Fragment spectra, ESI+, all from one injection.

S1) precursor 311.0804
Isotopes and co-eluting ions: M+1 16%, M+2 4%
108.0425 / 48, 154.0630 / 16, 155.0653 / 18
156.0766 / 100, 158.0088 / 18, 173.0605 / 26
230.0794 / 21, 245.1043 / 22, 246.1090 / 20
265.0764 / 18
Tentatively Sulfadimethoxine, COc1cc(NS(=O)(=O)c2ccc(N)cc2)nc(OC)n1 (C12H14N4O4S, [M+H]+). Likely class: Benzene and substituted derivatives. Retention 1.2 min. CE 15.
Candidates for C12H14N4O4S [M+H]+, with the chance of each: 0.61 Sulfadimethoxine, COc1cc(NS(=O)(=O)c2ccc(N)cc2)nc(OC)n1; 0.13 Sulfadoxine, COc1ncnc(NS(=O)(=O)c2ccc(N)cc2)c1OC; 0.07 sulphamoprine, COc1cc(OC)nc(NS(=O)(=O)c2ccc(N)cc2)n1; 0.19 not listed
Peaks: 155.0653 C7H11N2S+ loss of C5H4N2O4; 156.0766 C6H10N3O2+ loss of C6H5NO2S; 245.1043 C12H13N4O2+ loss of H2O2S; 265.0764 C11H13N4O2S+ loss of CH2O2

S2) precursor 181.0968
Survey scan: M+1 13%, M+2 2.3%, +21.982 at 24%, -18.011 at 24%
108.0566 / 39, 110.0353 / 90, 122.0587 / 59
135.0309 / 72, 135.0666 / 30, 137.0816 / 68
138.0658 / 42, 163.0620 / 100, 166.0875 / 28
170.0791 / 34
Ion formula probably C9H13N2O2+. Retention 1.8 min. CE 15.

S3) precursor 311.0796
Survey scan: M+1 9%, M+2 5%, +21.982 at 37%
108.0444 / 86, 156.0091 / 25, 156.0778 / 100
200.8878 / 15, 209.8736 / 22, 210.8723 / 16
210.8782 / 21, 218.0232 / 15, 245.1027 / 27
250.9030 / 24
Tentatively Sulfadimethoxine, COc1cc(NS(=O)(=O)c2ccc(N)cc2)nc(OC)n1 (C12H14N4O4S, [M+H]+). Retention 0.4 min. CE 15.
Candidates for C12H14N4O4S [M+H]+, with the chance of each: 0.60 Sulfadimethoxine, COc1cc(NS(=O)(=O)c2ccc(N)cc2)nc(OC)n1; 0.13 Sulfadoxine, COc1ncnc(NS(=O)(=O)c2ccc(N)cc2)c1OC; 0.08 sulphamoprine, COc1cc(OC)nc(NS(=O)(=O)c2ccc(N)cc2)n1; 0.19 not listed
Peaks: 108.0444 C6H6NO+; 156.0778 C6H10N3O2+ loss of C6H5NO2S; 218.0232 C6H8N3O4S+ loss of C6H7N; 245.1027 C12H13N4O2+ loss of H2O2S

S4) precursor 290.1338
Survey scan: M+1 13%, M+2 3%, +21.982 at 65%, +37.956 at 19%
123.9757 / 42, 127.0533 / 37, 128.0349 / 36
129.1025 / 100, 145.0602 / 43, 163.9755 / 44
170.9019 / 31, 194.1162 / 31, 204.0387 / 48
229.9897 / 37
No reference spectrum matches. No formula scored well. By mass alone: 145.0602 C5H9N2O3+. Retention 1.0 min. CE 15.

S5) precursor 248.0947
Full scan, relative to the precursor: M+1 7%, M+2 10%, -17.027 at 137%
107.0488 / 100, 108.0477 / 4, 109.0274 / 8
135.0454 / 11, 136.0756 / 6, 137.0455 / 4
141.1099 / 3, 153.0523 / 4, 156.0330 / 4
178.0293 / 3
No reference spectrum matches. Formula candidates: C10H18NO4S+, score 0.53. The first would be C10H17NO4S as [M+H]+. If C10H18NO4S+: fragment formulas: 136.0756 C8H10NO+, 135.0454 C8H7O2+, 109.0274 C6H5O2+, 108.0477 C3H10NOS+, 107.0488 C7H7O+. Retention 1.9 min. CE 15.

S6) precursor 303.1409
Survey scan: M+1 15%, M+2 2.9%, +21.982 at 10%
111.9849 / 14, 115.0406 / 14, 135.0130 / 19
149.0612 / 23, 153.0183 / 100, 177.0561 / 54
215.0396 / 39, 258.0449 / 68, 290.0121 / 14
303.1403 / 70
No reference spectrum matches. No formula scored well. Retention 2.2 min. CE 15.

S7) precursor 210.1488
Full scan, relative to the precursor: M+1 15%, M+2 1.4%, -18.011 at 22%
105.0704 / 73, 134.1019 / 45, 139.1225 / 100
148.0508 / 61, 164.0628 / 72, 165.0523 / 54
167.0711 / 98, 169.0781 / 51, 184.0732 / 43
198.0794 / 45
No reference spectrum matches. No formula scored well. By mass alone: 105.0704 C8H9+. Retention 2.3 min. CE 15.

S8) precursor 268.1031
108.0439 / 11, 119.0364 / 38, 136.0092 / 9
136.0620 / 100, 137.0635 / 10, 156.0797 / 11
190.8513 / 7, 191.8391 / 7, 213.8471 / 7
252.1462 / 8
Likely formula C10H13N5O4 ([M+H]+, ion C10H14N5O4+). Retention 1.4 min. CE 15.
Peaks: 108.0439 C6H6NO+ loss of C4H8N4O3; 136.0620 C5H6N5+ loss of C5H8O4

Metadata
Mass spectrometer: Waters SYNAPT G2-S
